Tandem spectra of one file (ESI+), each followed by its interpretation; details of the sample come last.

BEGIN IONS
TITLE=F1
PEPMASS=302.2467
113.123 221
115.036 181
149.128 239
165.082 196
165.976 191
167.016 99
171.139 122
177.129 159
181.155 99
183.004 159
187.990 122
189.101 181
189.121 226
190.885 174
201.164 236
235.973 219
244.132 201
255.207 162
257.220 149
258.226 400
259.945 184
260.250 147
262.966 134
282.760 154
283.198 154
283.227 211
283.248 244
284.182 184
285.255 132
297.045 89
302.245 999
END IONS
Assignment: Low-mass fragments fit 171.139 C10H19O2+. Formula: undetermined. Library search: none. Elutes at 410 s.

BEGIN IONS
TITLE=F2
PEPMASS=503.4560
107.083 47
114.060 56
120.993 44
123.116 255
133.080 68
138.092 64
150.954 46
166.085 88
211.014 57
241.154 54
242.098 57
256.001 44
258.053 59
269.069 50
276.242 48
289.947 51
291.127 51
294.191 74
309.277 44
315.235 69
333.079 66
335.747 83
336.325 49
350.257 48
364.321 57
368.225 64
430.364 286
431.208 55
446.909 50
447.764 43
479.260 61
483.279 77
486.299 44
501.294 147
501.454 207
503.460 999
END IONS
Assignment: Low-mass fragments fit 138.092 C8H12NO+, 123.116 C9H15+. Formula: undetermined. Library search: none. Elutes at 417 s.

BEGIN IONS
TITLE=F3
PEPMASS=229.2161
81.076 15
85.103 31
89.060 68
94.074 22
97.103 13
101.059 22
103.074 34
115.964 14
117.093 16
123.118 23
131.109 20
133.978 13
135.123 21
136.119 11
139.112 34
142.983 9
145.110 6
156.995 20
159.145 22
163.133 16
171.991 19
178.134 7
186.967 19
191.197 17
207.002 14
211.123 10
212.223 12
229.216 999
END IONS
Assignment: C14H29O2+; most likely C14H28O2 as [M+H]+. No structure assigned. Elutes at 414 s.

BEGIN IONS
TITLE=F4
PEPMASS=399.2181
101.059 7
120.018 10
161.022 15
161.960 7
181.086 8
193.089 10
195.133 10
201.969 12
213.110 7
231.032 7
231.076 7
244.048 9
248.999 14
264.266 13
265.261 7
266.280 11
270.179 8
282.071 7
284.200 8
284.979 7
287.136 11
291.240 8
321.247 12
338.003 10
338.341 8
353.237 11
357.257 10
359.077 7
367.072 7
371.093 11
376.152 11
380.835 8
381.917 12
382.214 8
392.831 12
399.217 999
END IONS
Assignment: Tentative composition C19H36NaO5S+. Another ion of the same compound would help confirm this. Elutes at 411 s.

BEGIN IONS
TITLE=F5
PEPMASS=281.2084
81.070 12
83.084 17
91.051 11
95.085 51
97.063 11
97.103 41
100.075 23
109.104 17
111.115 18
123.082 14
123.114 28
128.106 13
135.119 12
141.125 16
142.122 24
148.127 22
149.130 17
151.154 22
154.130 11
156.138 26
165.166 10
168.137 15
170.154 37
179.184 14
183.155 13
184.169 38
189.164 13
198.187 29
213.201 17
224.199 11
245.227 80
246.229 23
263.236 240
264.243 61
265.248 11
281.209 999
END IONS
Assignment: Tentative composition C15H30NaO3+. Another ion of the same compound would help confirm this. Elutes at 413 s.

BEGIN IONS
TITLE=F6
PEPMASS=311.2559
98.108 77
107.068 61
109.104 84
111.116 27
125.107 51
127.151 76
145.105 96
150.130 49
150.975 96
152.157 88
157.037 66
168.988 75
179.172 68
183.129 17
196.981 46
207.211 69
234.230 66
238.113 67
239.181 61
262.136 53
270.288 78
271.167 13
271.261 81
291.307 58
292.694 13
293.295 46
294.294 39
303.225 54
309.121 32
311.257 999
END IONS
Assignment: Low-mass fragments fit 111.116 C8H15+. Formula: undetermined. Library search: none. Elutes at 412 s.

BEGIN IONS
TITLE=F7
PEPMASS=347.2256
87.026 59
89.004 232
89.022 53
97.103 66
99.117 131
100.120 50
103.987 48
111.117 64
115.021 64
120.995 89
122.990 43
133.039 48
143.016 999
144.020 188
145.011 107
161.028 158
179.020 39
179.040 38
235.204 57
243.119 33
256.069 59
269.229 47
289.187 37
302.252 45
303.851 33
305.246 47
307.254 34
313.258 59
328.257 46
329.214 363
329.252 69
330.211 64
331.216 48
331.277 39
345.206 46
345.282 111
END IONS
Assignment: Tentative composition C18H35O4S+. Confidence 0.79. Elutes at 419 s.
Peaks:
  87.026: C4H7S+
  99.117: C7H15+
  111.117: C8H15+
  115.021: C5H7OS+
  120.995: C3H5O3S+
  143.016: C6H7O2S+
  269.229: C17H33S+
  329.214: C18H33O3S+

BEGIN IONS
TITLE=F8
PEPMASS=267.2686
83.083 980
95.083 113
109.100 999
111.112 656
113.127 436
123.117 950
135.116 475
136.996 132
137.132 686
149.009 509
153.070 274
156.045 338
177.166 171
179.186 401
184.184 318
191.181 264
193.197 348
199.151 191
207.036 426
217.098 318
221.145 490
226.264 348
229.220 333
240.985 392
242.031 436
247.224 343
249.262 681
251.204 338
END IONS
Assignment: Low-mass fragments fit 137.132 C10H17+, 123.117 C9H15+. Formula: undetermined. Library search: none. Elutes at 414 s.

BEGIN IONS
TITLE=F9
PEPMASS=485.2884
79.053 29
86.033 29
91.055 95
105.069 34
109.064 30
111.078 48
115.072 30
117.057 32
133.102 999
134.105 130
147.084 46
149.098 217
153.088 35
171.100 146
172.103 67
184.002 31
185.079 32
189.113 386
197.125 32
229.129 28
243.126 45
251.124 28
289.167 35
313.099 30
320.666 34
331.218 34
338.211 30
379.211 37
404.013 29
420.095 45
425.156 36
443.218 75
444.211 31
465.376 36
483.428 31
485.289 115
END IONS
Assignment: Likely CCCc1ccc(C2OC(C(O)CO)C3OC(c4ccc(CCC)cc4)OC(CCC)C3O2)cc1 (C29H40O6, [M+H]+). A better scan would help confirm this. Confidence 0.77. Elutes at 409 s.
Structure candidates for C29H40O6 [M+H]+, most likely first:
  0.77 CCCc1ccc(C2OC(C(O)CO)C3OC(c4ccc(CCC)cc4)OC(CCC)C3O2)cc1
  0.23 something else
Peaks:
  91.055: C7H7+ benzyl/tropylium
  133.102: C10H13+
  171.100: C9H15O3+
  189.113: C9H17O4+
  485.289: C29H41O6+ (precursor)

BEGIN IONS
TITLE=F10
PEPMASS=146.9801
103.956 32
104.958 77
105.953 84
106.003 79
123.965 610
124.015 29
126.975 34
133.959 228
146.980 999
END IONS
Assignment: Reads as inorganic or metal-containing ion. Confidence 0.80. Elutes at 419 s.

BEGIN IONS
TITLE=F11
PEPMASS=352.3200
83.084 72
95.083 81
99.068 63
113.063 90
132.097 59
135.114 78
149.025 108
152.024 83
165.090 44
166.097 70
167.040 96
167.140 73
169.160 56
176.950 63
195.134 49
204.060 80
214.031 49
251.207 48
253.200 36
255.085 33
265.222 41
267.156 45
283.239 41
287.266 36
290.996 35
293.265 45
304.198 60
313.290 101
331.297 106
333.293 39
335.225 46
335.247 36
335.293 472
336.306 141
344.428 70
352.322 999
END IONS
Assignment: Tentative composition C22H42NO2+. A better scan would help confirm this. Elutes at 417 s.

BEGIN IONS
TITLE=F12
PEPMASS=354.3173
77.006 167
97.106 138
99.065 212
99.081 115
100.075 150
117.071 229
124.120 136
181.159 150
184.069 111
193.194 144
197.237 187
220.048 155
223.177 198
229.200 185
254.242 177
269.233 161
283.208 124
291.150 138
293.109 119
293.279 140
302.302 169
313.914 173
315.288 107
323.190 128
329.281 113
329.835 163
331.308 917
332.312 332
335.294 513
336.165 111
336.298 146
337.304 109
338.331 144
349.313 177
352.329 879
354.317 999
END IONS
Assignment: Low-mass fragments fit 99.065 C3H7N4+. Formula: undetermined. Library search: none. Elutes at 419 s.

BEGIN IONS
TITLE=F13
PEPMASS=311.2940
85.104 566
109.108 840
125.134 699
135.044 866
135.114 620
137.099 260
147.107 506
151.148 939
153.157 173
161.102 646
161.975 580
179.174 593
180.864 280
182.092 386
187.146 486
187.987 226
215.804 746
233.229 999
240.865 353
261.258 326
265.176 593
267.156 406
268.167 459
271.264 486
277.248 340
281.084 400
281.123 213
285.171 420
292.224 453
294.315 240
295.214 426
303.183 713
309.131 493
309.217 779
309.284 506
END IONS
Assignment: Tentative composition C20H39O2+. Elutes at 414 s.

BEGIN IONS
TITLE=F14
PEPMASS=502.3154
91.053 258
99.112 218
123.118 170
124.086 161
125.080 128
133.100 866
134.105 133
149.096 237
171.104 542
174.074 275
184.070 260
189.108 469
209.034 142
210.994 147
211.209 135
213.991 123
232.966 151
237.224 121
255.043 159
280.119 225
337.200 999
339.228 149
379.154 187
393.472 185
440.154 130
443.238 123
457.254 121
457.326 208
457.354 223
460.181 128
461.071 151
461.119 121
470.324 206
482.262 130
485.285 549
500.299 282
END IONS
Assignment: Tentative composition C29H44NO6+. Elutes at 410 s.

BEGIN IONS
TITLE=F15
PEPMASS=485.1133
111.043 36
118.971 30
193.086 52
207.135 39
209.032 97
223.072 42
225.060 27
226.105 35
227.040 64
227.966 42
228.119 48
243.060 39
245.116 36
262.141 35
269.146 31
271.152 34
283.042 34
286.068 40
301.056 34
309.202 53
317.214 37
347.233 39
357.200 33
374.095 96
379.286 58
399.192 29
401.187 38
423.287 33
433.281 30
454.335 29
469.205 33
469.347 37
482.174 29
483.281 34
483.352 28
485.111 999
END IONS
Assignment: Tentative composition C23H21F3N2NaO3S+. Another ion of the same compound would help confirm this. Elutes at 413 s.

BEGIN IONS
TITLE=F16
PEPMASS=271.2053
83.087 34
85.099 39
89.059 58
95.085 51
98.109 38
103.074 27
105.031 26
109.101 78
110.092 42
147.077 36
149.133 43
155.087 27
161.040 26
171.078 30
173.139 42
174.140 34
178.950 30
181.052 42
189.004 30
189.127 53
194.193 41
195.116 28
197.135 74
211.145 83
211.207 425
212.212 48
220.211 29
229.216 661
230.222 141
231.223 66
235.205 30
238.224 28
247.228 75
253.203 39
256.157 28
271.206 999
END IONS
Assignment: Tentative composition C19H27O+. A better scan would help confirm this. Elutes at 415 s.

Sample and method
Sample origin: Homo sapiens
MS platform: maXis
Material: saliva
Clinical group: severe dental caries
Dentition stage: Mixed
Method: C18 reverse phase, ESI positive, maXis
Extract: methanol-water (4:1)
Data set: Children Saliva
